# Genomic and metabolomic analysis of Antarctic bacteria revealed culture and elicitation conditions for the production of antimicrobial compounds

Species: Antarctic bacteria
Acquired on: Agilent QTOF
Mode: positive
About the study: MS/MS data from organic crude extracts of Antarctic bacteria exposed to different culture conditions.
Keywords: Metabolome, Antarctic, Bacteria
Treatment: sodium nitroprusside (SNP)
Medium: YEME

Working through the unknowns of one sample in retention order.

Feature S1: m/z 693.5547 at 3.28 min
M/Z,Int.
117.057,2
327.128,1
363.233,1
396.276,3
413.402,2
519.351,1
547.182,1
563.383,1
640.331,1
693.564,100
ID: Ion formula probably C40H78NaO7+. A better scan would help confirm this.

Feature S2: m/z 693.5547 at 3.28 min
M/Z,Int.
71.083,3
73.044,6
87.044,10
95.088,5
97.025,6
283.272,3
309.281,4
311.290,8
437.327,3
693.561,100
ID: Ion formula probably C40H78NaO7+. A better scan would help confirm this.

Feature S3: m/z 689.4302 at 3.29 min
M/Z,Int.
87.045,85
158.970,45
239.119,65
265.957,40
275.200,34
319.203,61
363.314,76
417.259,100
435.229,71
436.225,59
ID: Fragments with one fitting formula: 87.045 C4H7O2+.

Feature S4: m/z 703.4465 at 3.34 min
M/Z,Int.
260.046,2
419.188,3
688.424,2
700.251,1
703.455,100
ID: Ion formula probably C42H64NaO7+. A better scan would help confirm this.

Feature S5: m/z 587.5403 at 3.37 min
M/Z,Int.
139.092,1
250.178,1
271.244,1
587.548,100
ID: Composition C36H72N2NaO2+; not identified further. Another ion of the same compound would help confirm this.

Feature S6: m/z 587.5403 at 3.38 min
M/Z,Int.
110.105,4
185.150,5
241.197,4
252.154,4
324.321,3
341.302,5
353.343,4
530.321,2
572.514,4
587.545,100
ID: Composition C36H72N2NaO2+; not identified further. Another ion of the same compound would help confirm this.

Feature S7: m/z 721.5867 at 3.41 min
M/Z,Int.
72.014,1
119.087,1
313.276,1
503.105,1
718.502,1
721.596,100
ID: Ion formula probably C51H77O2+. A better scan would help confirm this.

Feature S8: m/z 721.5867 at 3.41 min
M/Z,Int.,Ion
87.042,2,C4H7O2+
435.237,1,
486.909,1,
623.400,1,
721.596,100,C51H77O2+ (precursor)
ID: Tentatively CC(=CCCC(C)=CCCC(C)CCCC(C)CCCC(C)=CCC1=C(C)C(=O)c2ccccc2C1=O)CCC=C(C)CCC1C(C)=CCCC1(C)C or a related isomer (C51H76O2, [M+H]+). A better scan would help confirm this. Confidence 0.60.
Candidates for C51H76O2 [M+H]+, with the chance of each: CC(=CCCC(C)=CCCC(C)CCCC(C)CCCC(C)=CCC1=C(C)C(=O)c2ccccc2C1=O)CCC=C(C)CCC1C(C)=CCCC1(C)C 0.60 | none of these 0.40

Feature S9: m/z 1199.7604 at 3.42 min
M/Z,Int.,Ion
51.021,3,
113.056,2,C4H10NaO2+
150.932,1,
219.168,2,
341.018,1,
355.068,2,C15H15O10+
429.115,2,
720.441,1,
921.570,2,
1199.771,100,C73H108NaO12+ (precursor)
ID: Likely Antioxidant 1010, CC(C)(C)c1cc(CCC(=O)OCC(COC(=O)CCc2cc(C(C)(C)C)c(O)c(C(C)(C)C)c2)(COC(=O)CCc2cc(C(C)(C)C)c(O)c(C(C)(C)C)c2)COC(=O)CCc2cc(C(C)(C)C)c(O)c(C(C)(C)C)c2)cc(C(C)(C)C)c1O (C73H108O12, [M+Na]+). Likely class: Carboxylic acids and derivatives. A better scan would help confirm this. Confidence 0.86.
Candidates for C73H108O12 [M+Na]+, with the chance of each: Antioxidant 1010, CC(C)(C)c1cc(CCC(=O)OCC(COC(=O)CCc2cc(C(C)(C)C)c(O)c(C(C)(C)C)c2)(COC(=O)CCc2cc(C(C)(C)C)c(O)c(C(C)(C)C)c2)COC(=O)CCc2cc(C(C)(C)C)c(O)c(C(C)(C)C)c2)cc(C(C)(C)C)c1O 0.86 | none of these 0.14

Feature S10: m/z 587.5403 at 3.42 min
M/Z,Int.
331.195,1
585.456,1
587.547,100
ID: Ion formula probably C36H72N2NaO2+. Another ion of the same compound would help confirm this.

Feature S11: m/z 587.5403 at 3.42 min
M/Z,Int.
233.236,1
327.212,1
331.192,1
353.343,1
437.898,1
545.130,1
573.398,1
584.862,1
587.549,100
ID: Ion formula probably C36H72N2NaO2+. Another ion of the same compound would help confirm this.

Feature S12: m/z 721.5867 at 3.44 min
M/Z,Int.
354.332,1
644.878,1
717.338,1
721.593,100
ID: Ion formula probably C51H77O2+. A better scan would help confirm this.

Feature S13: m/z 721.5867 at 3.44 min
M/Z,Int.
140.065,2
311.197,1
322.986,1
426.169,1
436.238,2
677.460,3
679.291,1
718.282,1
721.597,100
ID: Ion formula probably C51H77O2+. A better scan would help confirm this.

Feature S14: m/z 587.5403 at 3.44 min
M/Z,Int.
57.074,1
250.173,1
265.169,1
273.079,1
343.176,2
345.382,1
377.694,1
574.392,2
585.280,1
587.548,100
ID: Composition C36H72N2NaO2+; not identified further. Another ion of the same compound would help confirm this.

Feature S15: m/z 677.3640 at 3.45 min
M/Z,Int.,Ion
59.058,2,
276.267,1,C19H34N+
278.218,1,
337.065,1,
341.306,1,
371.163,1,C25H23O3+
418.331,1,
565.368,1,C39H49O3+
675.719,1,
677.371,100,C41H49N4O5+ (precursor)
ID: Ion formula probably C41H49N4O5+. A better scan would help confirm this. Confidence 0.67.

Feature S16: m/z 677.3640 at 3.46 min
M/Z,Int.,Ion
57.068,100,C4H9+
114.063,52,
163.110,45,
219.172,81,
223.062,32,C12H7N4O+
263.050,37,
263.067,32,
509.277,53,
565.343,38,C37H45N2O3+
622.402,31,
ID: Ion formula probably C41H49N4O5+. A better scan would help confirm this. Confidence 0.67.

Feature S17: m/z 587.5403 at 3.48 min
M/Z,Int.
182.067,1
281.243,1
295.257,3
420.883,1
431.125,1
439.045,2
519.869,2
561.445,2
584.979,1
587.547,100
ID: Ion formula probably C36H72N2NaO2+. Another ion of the same compound would help confirm this.

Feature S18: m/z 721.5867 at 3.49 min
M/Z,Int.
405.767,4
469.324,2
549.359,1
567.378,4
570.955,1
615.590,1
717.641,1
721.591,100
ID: Ion formula probably C51H77O2+. A better scan would help confirm this.

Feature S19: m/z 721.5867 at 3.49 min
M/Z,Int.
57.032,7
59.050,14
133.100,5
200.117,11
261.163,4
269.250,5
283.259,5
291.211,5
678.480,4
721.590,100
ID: Ion formula probably C51H77O2+. A better scan would help confirm this.

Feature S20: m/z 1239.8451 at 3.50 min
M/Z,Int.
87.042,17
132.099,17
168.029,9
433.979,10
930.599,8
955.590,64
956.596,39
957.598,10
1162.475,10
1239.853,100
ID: Fragments with one fitting formula: 87.042 C4H7O2+.

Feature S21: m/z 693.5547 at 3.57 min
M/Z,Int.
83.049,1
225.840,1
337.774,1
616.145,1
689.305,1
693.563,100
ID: Ion formula probably C40H78NaO7+. A better scan would help confirm this.

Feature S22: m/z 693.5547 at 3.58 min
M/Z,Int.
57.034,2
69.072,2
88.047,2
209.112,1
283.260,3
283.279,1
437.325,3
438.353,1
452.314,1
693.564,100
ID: Ion formula probably C40H78NaO7+. A better scan would help confirm this.

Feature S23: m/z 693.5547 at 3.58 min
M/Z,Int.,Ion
57.033,17,C3H5O+
57.071,10,C4H9+
75.044,28,C3H7O2+
95.087,8,
283.262,19,C18H35O2+
409.289,23,C22H42NaO5+
410.296,9,
437.320,11,C24H46NaO5+
437.342,7,C23H49O7+
693.564,100,C40H78NaO7+ (precursor)
ID: Ion formula probably C40H78NaO7+. A better scan would help confirm this. Confidence 0.69.

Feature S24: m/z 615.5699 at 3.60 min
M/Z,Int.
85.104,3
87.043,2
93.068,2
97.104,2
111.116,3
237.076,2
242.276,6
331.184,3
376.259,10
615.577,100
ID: Fragments with one fitting formula: 111.116 C8H15+, 87.043 C4H7O2+.

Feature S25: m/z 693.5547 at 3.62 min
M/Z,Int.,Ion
75.044,5,C3H7O2+
414.344,3,
518.468,2,
557.958,1,
678.580,1,
689.595,3,
692.001,2,
693.564,100,C40H78NaO7+ (precursor)
ID: C40H78NaO7+; most likely C40H78O7 as [M+Na]+. No structure assigned. A better scan would help confirm this. Confidence 0.71.

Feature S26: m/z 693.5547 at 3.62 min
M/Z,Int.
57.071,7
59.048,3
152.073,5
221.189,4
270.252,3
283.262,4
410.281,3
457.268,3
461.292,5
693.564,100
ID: Ion formula probably C40H78NaO7+. A better scan would help confirm this.

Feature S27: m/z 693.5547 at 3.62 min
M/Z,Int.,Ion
57.033,31,C3H5O+
59.048,12,C3H7O+
71.088,39,
75.045,35,C3H7O2+
76.044,15,
123.113,11,
269.040,13,
283.270,25,
311.295,45,C20H39O2+
693.559,100,C40H78NaO7+ (precursor)
ID: C40H78NaO7+; most likely C40H78O7 as [M+Na]+. No structure assigned. A better scan would help confirm this. Confidence 0.70.

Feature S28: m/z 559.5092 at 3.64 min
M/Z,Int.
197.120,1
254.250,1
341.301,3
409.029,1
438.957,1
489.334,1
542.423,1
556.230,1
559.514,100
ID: Composition C34H68N2NaO2+; not identified further. Another ion of the same compound would help confirm this.

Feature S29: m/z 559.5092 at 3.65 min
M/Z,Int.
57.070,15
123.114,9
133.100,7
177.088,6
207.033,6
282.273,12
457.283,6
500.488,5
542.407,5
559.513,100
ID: Composition C34H68N2NaO2+; not identified further. Another ion of the same compound would help confirm this.

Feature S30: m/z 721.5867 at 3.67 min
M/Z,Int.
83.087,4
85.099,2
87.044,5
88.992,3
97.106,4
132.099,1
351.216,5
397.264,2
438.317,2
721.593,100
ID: Fragments with one fitting formula: 87.044 C4H7O2+, 83.087 C6H11+.

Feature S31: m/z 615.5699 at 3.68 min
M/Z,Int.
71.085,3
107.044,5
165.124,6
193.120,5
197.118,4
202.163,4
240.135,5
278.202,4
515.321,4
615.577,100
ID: Fragments with one fitting formula: 71.085 C5H11+.

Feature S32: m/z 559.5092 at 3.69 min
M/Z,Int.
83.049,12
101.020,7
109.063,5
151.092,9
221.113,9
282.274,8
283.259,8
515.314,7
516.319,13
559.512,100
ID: Ion formula probably C34H68N2NaO2+. Another ion of the same compound would help confirm this.

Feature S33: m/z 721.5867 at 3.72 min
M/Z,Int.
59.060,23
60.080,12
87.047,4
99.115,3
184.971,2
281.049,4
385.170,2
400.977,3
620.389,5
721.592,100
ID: Fragments with one fitting formula: 60.080 C3H10N+, 59.060 C2H7N2+.

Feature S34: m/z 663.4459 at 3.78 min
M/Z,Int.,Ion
439.191,2,
495.265,6,C30H40O4P+
551.316,3,
551.340,2,
552.322,2,
573.405,1,
607.393,14,C38H56O4P+ loss of C4H8
608.395,5,
609.393,2,
663.454,100,C42H64O4P+ (precursor)
ID: Likely Tris(2,4-di-tert-butylphenyl)phosphate, CC(C)(C)c1ccc(OP(=O)(Oc2ccc(C(C)(C)C)cc2C(C)(C)C)Oc2ccc(C(C)(C)C)cc2C(C)(C)C)c(C(C)(C)C)c1 (C42H63O4P, [M+H]+). Confidence 0.83.
Candidates for C42H63O4P [M+H]+, with the chance of each: Tris(2,4-di-tert-butylphenyl)phosphate, CC(C)(C)c1ccc(OP(=O)(Oc2ccc(C(C)(C)C)cc2C(C)(C)C)Oc2ccc(C(C)(C)C)cc2C(C)(C)C)c(C(C)(C)C)c1 0.83 | none of these 0.17
